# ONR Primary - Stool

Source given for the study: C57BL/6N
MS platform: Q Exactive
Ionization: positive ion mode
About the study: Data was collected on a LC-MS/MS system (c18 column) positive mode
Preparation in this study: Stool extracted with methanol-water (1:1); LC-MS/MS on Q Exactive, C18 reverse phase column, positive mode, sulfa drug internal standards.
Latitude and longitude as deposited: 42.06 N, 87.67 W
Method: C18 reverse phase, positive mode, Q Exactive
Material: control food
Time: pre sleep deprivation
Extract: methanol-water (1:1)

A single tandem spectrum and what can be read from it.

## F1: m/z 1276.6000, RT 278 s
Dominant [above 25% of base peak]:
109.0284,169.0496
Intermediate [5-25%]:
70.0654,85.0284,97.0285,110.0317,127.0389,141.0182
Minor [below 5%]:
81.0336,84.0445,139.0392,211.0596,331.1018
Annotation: The ion is C61H95O28+. What was isolated is the M+1 isotope of that ion.
